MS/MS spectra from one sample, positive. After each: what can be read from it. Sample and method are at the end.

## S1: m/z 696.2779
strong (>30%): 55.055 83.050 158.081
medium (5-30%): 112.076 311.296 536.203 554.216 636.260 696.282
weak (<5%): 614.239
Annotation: Small ions: 112.076 C6H10NO+, 83.050 C5H7O+, 55.055 C4H7+. Formula candidates: C33H47NO13P+ (score 0.13, explains 94%). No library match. Elutes at 7.8 min.

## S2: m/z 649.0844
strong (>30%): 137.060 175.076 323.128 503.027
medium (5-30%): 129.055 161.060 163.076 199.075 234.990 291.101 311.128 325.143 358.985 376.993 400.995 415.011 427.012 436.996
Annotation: Mass differences fit C6H10O4 to 503.027. Small ions: 129.055 C6H9O3+. No formula scored well. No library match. Elutes at 4.6 min.

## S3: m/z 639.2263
strong (>30%): 477.174 [C22H30NaO10+] 639.226 [C28H40NaO15+ precursor]
medium (5-30%): 82.941 205.047 [C9H10NaO4+] 334.809 334.850 381.116 [C16H22NaO9+] 395.131 [C17H24NaO9+] 561.147
weak (<5%): 75.910 246.265 250.082 [C11H15NaO5+•] 267.251 313.335 426.128 431.145 487.027
Annotation: Likely formula C28H40O15 ([M+Na]+, ion C28H40NaO15+). A better scan would help confirm this. Elutes at 3.8 min.
Structure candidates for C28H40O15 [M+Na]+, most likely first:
- 13% COc1cc(C(OC2OC(CO)C(O)C(O)C2O)C(CO)Oc2c(OC)cc(CC(O)CO)cc2OC)cc(OC)c1O (in silico)
- 87% none of these

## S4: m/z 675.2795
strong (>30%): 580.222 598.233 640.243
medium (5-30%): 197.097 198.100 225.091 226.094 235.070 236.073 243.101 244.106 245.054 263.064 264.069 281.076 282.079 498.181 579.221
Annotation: Best ion formula, uncertain: C33H46NaO13+. The selected precursor is its M+2 isotope peak. Elutes at 7.8 min.

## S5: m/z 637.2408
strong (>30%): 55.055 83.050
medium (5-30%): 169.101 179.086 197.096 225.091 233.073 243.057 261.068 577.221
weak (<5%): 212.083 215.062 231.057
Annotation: Mass differences fit C2H4O2 to 577.221. Small ions: 169.101 C13H13+, 83.050 C5H7O+, 55.055 C4H7+. Formula candidates: C31H42O12P+ (score 0.18, explains 100%). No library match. Elutes at 7.8 min.

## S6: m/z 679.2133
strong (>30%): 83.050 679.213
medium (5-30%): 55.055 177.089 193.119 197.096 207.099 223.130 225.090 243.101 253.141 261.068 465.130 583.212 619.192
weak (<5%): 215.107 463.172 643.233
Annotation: Mass differences fit C2H4O2 to 619.192. Small ions: 83.050 C5H7O+, 55.055 C4H7+. No formula scored well. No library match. Elutes at 7.6 min.

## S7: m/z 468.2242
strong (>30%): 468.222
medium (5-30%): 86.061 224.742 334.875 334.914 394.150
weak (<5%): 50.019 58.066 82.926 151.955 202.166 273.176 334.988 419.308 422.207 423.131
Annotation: Best ion formula, uncertain: C23H34NO9+. A better scan would help confirm this. Elutes at 5.3 min.

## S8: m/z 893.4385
strong (>30%): 105.070 [C8H9+] 173.096 [C12H13O+] 213.127 [C15H17O+] 231.138 [C15H19O2+] 249.148 [C15H21O3+] 267.159 [C15H23O4+]
medium (5-30%): 145.101 [C11H13+] 185.133 [C14H17+] 189.128 [C13H17O+] 191.107 [C12H15O2+] 205.123 [C13H17O2+] 285.170 [C15H25O5+]
weak (<5%): 171.116 [C13H15+] 203.143 [C14H19O+] 267.133 429.216
Annotation: Best ion formula, uncertain: C42H69O20+. Likely class: Prenol lipids. Elutes at 3.8 min.

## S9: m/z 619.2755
strong (>30%): 55.055 [C4H7+] 83.050 [C5H7O+] 197.096 [C14H13O+] 225.091 [C15H13O2+]
medium (5-30%): 167.086 [C13H11+] 169.101 [C13H13+] 179.086 [C14H11+] 185.096 [C13H13O+] 195.080 [C14H11O+] 213.091 [C14H13O2+] 243.102 [C15H15O3+] 559.254 [C30H39O10+]
weak (<5%): 183.080 [C13H11O+] 215.107 [C14H15O2+] 265.123 [C18H17O2+] 293.118 [C19H17O3+]
Annotation: Likely formula C32H42O12 ([M+H]+, ion C32H43O12+). Elutes at 7.5 min.

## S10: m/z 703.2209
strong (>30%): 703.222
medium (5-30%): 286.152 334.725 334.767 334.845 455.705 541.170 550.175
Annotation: Best ion formula, uncertain: C32H40NaO16+. Elutes at 4.3 min.

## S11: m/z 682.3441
strong (>30%): 83.050 [C5H7O+] 604.493
medium (5-30%): 55.055 [C4H7+] 108.081 169.101 [C13H13+] 197.097 [C14H13O+] 215.107 [C14H15O2+] 225.091 [C15H13O2+] 243.102 [C15H15O3+] 274.216 [C18H28NO+] 275.200 [C18H27O2+] 313.273 [C19H37O3+] 348.254 [C21H34NO3+] 349.238 [C21H33O4+] 559.255 577.266 [C30H41O11+] 619.275 [C32H43O12+] 664.512
Annotation: Best ion formula, uncertain: C34H52NO13+. Elutes at 7.5 min.

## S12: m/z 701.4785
strong (>30%): 173.133 [C13H17+]
medium (5-30%): 255.211 [C19H27+] 334.915 401.268 [C25H37O4+]
Annotation: Likely formula C45H64O6 ([M+H]+, ion C45H65O6+). Likely class: Prenol lipids. Elutes at 7.4 min.
Structure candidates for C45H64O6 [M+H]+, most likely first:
- 49% CC(C)c1ccc2c(c1)CCC1C(C)(C(=O)OCC(CO)(CO)COC(=O)C3(C)CCCC4(C)c5ccc(C(C)C)cc5CCC34)CCCC21C
- 8% CC(C)c1ccc2c(c1)CCC1CC(C)(C(=O)OCC(CO)(CO)COC(=O)C3(C)CCC4(C)c5ccc(C(C)C)cc5CCC4C3)CCC21C
- 4% CC(C)c1ccc2c(c1)CCC1C(C)C(C(=O)OCC(CO)(CO)COC(=O)C3(C)CCCC4(C)c5ccc(C(C)C)cc5CCC34)CCC21C
- 39% none of these

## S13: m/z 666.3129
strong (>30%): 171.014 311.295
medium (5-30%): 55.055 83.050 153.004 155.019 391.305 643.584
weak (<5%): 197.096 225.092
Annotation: Small ions: 83.050 C5H7O+, 55.055 C4H7+. Formula candidates: C33H48NO13+ (score 0.46, explains 85%). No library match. Elutes at 7.7 min.

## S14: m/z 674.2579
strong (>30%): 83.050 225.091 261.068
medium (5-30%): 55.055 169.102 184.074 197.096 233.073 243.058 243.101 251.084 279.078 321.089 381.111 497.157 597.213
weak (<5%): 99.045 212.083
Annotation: Small ions: 169.102 C13H13+, 83.050 C5H7O+, 55.055 C4H7+. Formula candidates: C30H45NO14P+ (score 0.13, explains 100%). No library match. Elutes at 7.6 min.

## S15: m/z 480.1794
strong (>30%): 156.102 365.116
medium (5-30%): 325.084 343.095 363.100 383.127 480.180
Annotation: Formula candidates: C22H30N3O7S+ (score 0.14, explains 94%). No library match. Elutes at 1.9 min.

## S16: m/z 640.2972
strong (>30%): 83.050 [C5H7O+] 199.112 [C14H15O+] 209.096 [C15H13O+] 227.107 [C15H15O2+] 245.118 [C15H17O3+]
medium (5-30%): 55.055 [C4H7+] 99.045 [C5H7O2+] 159.081 [C11H11O+] 166.077 169.101 [C13H13+] 171.117 [C13H15+] 181.102 [C14H13+] 185.096 [C13H13O+] 197.096 [C14H13O+] 215.107 [C14H15O2+] 217.122 [C14H17O2+] 287.128 [C17H19O4+] 347.149 [C19H23O6+]
Annotation: Likely formula C31H42O13 ([M+NH4]+, ion C31H46NO13+). Likely class: Prenol lipids. Elutes at 7.6 min.

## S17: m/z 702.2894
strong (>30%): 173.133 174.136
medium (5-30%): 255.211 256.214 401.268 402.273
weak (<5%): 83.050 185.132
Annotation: Small ions: 173.133 C13H17+. No formula scored well. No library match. Elutes at 7.6 min.

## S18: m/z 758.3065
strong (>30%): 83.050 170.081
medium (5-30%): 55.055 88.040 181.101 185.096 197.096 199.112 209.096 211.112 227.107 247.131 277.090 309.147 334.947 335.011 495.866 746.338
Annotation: Formula candidates: C31H52NO20+ (score 0.69, explains 89%). Assuming C31H52NO20+: fragments: 335.011 C7H11O15+, 309.147 C20H21O3+, 227.107 C15H15O2+, 211.112 C15H15O+, 209.096 C15H13O+, 199.112 C14H15O+, 197.096 C14H13O+, 185.096 C13H13O+, 181.101 C14H13+, 170.081 C8H12NO3+, 83.050 C5H7O+, 55.055 C4H7+. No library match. Elutes at 6.0 min.

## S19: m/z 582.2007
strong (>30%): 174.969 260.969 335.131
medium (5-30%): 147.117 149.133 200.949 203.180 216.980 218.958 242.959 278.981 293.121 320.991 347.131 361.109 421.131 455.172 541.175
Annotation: Small ions: 149.133 C11H17+, 147.117 C11H15+. Formula candidates: C27H36NO11S+ (score 0.12, explains 96%). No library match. Elutes at 5.9 min.

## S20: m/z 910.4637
strong (>30%): 213.127 [C15H17O+] 231.138 [C15H19O2+] 249.148 [C15H21O3+] 267.159 [C15H23O4+] 285.170 [C15H25O5+]
medium (5-30%): 145.101 [C11H13+] 173.096 [C12H13O+] 185.132 [C14H17+] 191.107 [C12H15O2+] 205.122 [C13H17O2+] 429.212 [C21H33O9+] 447.223 [C21H35O10+]
weak (<5%): 203.143 [C14H19O+]
Annotation: Best ion formula, uncertain: C42H72NO20+. This ion alone may not settle the call. Elutes at 3.8 min.

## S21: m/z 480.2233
strong (>30%): 177.055 [C10H9O3+] 334.165 [C18H24NO5+] 480.223 [C24H34NO9+ precursor]
medium (5-30%): 140.107 158.118 [C8H16NO2+] 334.831
weak (<5%): 305.102 [C16H17O6+]
Annotation: The ion is C24H34NO9+. A better scan would help confirm this. Elutes at 3.7 min.

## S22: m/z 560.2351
strong (>30%): 161.060 [C10H9O2+] 193.086 [C11H13O3+]
medium (5-30%): 133.065 [C9H9O+] 334.923 423.186 [C18H31O11+]
Annotation: Likely formula C25H34O13 ([M+NH4]+, ion C25H38NO13+). A better scan would help confirm this. Elutes at 6.4 min.

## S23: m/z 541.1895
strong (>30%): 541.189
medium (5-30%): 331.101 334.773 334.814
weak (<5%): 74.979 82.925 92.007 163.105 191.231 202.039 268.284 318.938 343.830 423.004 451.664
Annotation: The ion is C23H34NaO13+. This ion alone may not settle the call. Elutes at 3.5 min.

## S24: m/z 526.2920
strong (>30%): 84.081 [C5H10N+] 450.239 [C26H32N3O4+] 494.266 [C28H36N3O5+]
medium (5-30%): 128.107 [C7H14NO+] 138.055 [C7H8NO2+] 334.784 334.822 381.180 [C22H25N2O4+] 419.200 421.213 [C25H29N2O4+] 476.255 [C28H34N3O4+]
weak (<5%): 72.082 [C4H10N+] 110.097 [C7H12N+]
Annotation: Likely formula C29H39N3O6 ([M+H]+, ion C29H40N3O6+). A better scan would help confirm this. Elutes at 3.7 min.

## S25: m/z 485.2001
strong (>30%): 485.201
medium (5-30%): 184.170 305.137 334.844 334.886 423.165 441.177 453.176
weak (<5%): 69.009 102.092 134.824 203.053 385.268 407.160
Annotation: The ion is C21H34NaO11+. This ion alone may not settle the call. Elutes at 2.3 min.

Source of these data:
Source: Arnoglossum plantagineum
Acquired on: Orbitrap Fusion
Sample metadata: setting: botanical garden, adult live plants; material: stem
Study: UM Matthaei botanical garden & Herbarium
